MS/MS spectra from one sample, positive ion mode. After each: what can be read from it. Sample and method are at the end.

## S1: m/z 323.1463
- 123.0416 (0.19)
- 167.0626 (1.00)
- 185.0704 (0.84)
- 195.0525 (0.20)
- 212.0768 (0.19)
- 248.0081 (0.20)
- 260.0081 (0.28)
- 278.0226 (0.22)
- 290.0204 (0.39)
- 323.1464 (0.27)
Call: Unassigned. RT 6.1 min.

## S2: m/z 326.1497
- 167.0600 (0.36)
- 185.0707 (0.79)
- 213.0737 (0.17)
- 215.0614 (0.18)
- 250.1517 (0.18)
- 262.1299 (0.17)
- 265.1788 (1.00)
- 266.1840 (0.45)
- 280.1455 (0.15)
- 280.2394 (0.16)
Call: Ion formula probably C18H20N3O3+. A better scan would help confirm this. Much of the strong signal is not assigned to this ion. RT 6.1 min.

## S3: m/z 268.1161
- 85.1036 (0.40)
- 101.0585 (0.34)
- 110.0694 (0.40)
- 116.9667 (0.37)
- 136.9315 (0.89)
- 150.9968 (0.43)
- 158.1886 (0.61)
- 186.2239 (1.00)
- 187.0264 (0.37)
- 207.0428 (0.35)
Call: Not annotated. RT 6.1 min.

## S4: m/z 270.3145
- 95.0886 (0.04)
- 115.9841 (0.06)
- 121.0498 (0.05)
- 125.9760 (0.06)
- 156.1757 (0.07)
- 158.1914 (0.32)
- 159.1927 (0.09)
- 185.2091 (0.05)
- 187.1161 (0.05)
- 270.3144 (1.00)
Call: Ion formula probably C18H40N+. RT 6.2 min.

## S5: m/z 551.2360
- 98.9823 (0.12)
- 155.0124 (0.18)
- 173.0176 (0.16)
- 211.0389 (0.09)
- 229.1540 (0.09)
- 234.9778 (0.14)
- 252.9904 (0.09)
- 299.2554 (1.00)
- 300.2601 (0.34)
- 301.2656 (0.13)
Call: No confident match or formula. RT 6.2 min.

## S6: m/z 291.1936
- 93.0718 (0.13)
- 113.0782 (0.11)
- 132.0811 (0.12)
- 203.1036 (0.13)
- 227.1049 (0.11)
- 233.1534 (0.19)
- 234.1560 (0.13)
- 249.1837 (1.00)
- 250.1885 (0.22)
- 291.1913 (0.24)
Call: Ion formula C18H27O3+; adduct and structure open. A better scan would help confirm this. RT 6.5 min.

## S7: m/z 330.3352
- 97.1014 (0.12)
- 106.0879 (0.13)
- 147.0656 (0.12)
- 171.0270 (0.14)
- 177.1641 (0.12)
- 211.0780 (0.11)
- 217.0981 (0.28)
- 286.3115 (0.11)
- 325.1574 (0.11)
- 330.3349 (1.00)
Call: Ion formula probably C20H44NO2+. A better scan would help confirm this. RT 6.6 min.

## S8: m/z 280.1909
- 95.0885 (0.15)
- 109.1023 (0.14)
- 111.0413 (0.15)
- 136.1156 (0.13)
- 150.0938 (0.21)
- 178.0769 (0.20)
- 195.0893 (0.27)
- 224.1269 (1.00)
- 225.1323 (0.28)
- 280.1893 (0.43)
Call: Ion formula C16H26NO3+; adduct and structure open. Much of the strong signal is not assigned to this ion. RT 6.7 min.

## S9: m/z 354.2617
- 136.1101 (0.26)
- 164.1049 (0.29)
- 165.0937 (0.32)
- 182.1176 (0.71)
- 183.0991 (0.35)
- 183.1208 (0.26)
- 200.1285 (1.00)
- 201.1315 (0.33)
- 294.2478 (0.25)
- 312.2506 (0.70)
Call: Ion formula probably C20H36NO4+. RT 6.7 min.

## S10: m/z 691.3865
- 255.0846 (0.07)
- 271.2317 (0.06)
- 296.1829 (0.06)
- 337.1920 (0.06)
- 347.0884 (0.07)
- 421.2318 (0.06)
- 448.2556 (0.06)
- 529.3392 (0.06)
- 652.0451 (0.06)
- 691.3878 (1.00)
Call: Ion formula probably C32H60NaO14+. This ion alone may not settle the call. RT 6.9 min.

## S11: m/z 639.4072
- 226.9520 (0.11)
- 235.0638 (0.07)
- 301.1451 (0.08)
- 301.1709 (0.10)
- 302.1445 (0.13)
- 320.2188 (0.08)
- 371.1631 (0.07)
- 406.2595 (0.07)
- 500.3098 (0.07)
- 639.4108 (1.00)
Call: Ion formula probably C33H60NaO10+. This ion alone may not settle the call. RT 7.2 min.

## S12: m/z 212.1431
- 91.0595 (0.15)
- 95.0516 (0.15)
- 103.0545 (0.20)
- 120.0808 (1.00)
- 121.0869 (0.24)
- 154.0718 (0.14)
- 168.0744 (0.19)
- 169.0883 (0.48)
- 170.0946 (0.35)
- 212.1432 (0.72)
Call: Ion C15H18N+, likely [M+H]+ of C15H17N; structure open. RT 7.2 min.
Fragment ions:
  212.1432 C15H18N+ precursor
  170.0946 C12H12N+ loss of C3H6
  120.0808 C8H10N+ loss of C7H8
  103.0545 C8H7+ loss of C7H11N
Possible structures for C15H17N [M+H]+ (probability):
  N-phenyl-4-propan-2-ylaniline, CC(C)c1ccc(Nc2ccccc2)cc1 (0.20)
  N-phenyl-3-propan-2-ylaniline, CC(C)c1cccc(Nc2ccccc2)c1 (0.03)
  something else (0.77)

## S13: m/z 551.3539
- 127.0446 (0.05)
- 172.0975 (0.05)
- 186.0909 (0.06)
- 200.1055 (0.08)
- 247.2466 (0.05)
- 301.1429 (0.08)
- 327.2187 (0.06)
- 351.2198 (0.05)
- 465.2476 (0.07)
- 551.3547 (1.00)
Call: Ion formula probably C29H52NaO8+. This ion alone may not settle the call. RT 7.3 min.

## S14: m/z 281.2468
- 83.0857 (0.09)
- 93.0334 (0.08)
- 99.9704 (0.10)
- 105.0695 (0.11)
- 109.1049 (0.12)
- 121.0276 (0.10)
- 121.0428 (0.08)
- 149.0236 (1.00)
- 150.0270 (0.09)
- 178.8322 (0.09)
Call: Ion formula probably C18H33O2+. A better scan would help confirm this. Much of the strong signal is not assigned to this ion. RT 7.5 min.

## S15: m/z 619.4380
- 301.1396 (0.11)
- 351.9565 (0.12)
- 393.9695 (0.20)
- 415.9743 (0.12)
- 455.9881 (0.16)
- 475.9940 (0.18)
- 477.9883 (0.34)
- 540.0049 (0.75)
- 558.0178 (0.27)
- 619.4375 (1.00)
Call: Ion formula probably C31H64NaO10+. This ion alone may not settle the call. Much of the strong signal is not assigned to this ion. RT 7.7 min.

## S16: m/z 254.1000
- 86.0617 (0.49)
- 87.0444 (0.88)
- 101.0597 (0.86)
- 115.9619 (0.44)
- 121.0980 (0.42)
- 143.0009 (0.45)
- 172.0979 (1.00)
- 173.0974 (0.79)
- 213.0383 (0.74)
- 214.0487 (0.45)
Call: Ranked ion formulas (unconfirmed): C12H16NO5+ (score 0.08, explains 40%). Small ions: 87.0444 C4H7O2+, 86.0617 C4H8NO+. RT 8.1 min.

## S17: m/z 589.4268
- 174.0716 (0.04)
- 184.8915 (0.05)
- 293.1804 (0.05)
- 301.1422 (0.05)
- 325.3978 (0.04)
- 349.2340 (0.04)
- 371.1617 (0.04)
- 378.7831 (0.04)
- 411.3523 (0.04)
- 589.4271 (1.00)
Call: Ion formula probably C30H62NaO9+. This ion alone may not settle the call. RT 8.1 min.

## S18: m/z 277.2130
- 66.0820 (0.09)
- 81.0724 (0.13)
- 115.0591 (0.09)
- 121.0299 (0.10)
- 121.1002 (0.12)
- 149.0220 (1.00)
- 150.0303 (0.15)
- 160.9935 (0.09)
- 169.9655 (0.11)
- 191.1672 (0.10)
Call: Ion formula probably C16H30NaO2+. This ion alone may not settle the call. Much of the strong signal is not assigned to this ion. RT 8.1 min.

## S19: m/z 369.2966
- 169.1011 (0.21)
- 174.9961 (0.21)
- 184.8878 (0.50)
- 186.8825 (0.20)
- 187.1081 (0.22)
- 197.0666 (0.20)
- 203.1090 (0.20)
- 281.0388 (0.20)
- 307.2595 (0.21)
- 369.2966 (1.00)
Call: Unknown. RT 8.3 min.

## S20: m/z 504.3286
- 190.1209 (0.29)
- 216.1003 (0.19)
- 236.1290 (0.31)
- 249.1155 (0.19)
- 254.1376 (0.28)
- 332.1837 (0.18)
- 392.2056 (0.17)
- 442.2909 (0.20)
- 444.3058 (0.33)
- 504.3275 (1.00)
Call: Ion C27H47NNaO6+, likely [M+Na]+ of C27H47NO6; structure open. A better scan would help confirm this. RT 8.5 min.
Fragment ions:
  444.3058 C25H43NNaO4+ loss of C2H4O2
  392.2056 C19H31NNaO6+ loss of C8H16
  332.1837 C17H27NNaO4+ loss of C10H20O2
  236.1290 C13H18NO3+

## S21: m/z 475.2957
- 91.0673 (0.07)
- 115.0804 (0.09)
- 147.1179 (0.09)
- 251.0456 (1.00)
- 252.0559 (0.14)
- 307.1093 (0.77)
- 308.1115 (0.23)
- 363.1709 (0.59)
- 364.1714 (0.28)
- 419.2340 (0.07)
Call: Ion C28H44O4P+, likely [M+H]+ of C28H43O4P; structure open. Likely class: Organic phosphoric acids and derivatives. RT 8.7 min.
Fragment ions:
  419.2340 C24H36O4P+ loss of C4H8
  363.1709 C20H28O4P+ loss of C8H16
  307.1093 C16H20O4P+ loss of C12H24
  251.0456 C12H12O4P+
  147.1179 C11H15+
Possible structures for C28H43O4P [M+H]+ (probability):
  bis(2,4-ditert-butylphenyl) hydrogen phosphate, CC(C)(C)c1ccc(OP(=O)(O)Oc2ccc(C(C)(C)C)cc2C(C)(C)C)c(C(C)(C)C)c1 (0.30)
  bis(2,6-ditert-butylphenyl) hydrogen phosphate, CC(C)(C)c1cccc(C(C)(C)C)c1OP(=O)(O)Oc1c(C(C)(C)C)cccc1C(C)(C)C (0.07)
  CC(C)(C)CC(C)(C)c1ccc(OP(=O)(O)Oc2ccc(C(C)(C)CC(C)(C)C)cc2)cc1 (0.04)
  bis(3,5-ditert-butylphenyl) hydrogen phosphate, CC(C)(C)c1cc(OP(=O)(O)Oc2cc(C(C)(C)C)cc(C(C)(C)C)c2)cc(C(C)(C)C)c1 (0.03)
  something else (0.56)

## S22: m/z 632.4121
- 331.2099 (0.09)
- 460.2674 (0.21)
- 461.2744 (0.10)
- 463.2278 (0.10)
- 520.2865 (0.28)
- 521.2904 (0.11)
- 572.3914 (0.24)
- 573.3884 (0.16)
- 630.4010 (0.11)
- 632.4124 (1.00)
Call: Ion formula probably C34H59NNaO8+. A better scan would help confirm this. RT 8.7 min.
Fragment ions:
  632.4124 C34H59NNaO8+ precursor
  572.3914 C32H55NNaO6+ loss of C2H4O2
  520.2865 C26H43NNaO8+ loss of C8H16
  463.2278 C23H36NaO8+ loss of C11H23N
  460.2674 C24H39NNaO6+ loss of C10H20O2

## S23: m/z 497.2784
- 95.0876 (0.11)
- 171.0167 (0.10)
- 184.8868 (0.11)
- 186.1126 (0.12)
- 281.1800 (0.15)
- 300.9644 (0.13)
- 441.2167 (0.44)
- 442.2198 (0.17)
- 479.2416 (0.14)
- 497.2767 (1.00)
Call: Ion formula C28H43NaO4P+; adduct and structure open. This ion alone may not settle the call. RT 8.7 min.

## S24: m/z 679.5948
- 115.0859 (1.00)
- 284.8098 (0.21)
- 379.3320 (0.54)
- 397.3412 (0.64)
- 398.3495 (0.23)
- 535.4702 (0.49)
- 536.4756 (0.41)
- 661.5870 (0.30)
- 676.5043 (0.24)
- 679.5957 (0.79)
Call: Ion formula probably C41H79N2O5+. RT 9.0 min.
Fragment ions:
  679.5957 C41H79N2O5+ precursor
  661.5870 C41H77N2O4+ loss of H2O
  535.4702 C34H63O4+ loss of C7H16N2O
  397.3412 C23H45N2O3+
  379.3320 C23H43N2O2+
  115.0859 C5H11N2O+
Possible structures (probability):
  CCCCCCCCCCCCCCCC(O)CC(=O)OC(CCCCCCCCCCCCCCC)CC(=O)NC(CCCN)C(=O)O as [M+H-H2O]+ (0.19)
  CCCCCCCCC=CCCCCCCCC(=O)OC(CCCCCCCCC)CCCCCCCC(=O)NC(CCCN)C(=O)O as [M+H]+ (0.12)
  something else (0.69)

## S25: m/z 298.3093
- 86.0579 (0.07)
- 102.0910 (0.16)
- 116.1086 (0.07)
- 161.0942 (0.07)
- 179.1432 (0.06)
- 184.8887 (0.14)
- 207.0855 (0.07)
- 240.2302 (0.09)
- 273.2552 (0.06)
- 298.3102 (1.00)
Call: Ion formula probably C19H40NO+. RT 9.1 min.

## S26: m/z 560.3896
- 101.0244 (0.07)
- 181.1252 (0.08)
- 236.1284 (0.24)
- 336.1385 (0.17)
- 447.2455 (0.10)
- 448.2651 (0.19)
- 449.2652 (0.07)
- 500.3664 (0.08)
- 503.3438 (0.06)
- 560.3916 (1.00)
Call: Ion formula probably C31H55NNaO6+. A better scan would help confirm this. RT 9.3 min.
Fragment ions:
  560.3916 C31H55NNaO6+ precursor
  500.3664 C29H51NNaO4+ loss of C2H4O2
  448.2651 C23H39NNaO6+ loss of C8H16
  336.1385 C15H23NNaO6+
  101.0244 C4H5O3+

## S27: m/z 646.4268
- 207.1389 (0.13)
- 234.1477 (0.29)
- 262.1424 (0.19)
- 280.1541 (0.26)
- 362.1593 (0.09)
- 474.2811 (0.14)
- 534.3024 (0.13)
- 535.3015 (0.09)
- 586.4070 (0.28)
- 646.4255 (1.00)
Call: Ion formula probably C35H61NNaO8+. A better scan would help confirm this. RT 9.3 min.
Fragment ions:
  646.4255 C35H61NNaO8+ precursor
  586.4070 C33H57NNaO6+ loss of C2H4O2
  534.3024 C27H45NNaO8+ loss of C8H16
  474.2811 C25H41NNaO6+ loss of C10H20O2
  362.1593 C17H25NNaO6+
  207.1389 C13H19O2+

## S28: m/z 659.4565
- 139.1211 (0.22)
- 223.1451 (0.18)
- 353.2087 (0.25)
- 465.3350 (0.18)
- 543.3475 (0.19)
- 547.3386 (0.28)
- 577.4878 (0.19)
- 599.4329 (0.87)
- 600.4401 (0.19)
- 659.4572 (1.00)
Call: Ion C36H64N2NaO7+, likely [M+Na]+ of C36H64N2O7; structure open. A better scan would help confirm this. RT 9.5 min.
Fragment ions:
  659.4572 C36H64N2NaO7+ precursor
  547.3386 C28H48N2NaO7+ loss of C8H16
  139.1211 C6H16N2Na+

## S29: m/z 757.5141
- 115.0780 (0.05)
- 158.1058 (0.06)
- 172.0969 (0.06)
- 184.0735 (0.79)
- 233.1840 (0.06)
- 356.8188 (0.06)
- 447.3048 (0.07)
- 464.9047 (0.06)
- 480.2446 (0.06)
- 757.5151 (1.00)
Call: Ion formula probably C40H74N2O9P+. RT 9.5 min.
Fragment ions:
  757.5151 C40H74N2O9P+ precursor
  233.1840 C11H25N2O3+
  184.0735 C5H15NO4P+
  172.0969 C8H14NO3+

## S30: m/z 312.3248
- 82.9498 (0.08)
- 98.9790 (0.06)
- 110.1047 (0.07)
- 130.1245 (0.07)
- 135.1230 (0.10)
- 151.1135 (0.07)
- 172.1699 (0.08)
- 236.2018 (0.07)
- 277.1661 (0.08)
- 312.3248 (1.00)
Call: Ion formula probably C20H42NO+. A better scan would help confirm this. RT 9.7 min.

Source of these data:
Source given for the study: environmental samples
Instrument: maXis
Preparation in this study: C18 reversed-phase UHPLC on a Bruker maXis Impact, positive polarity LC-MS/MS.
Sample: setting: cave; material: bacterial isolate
Study: Cave Bacteria Metabolic Profiling
Tags: Cave Bacteria
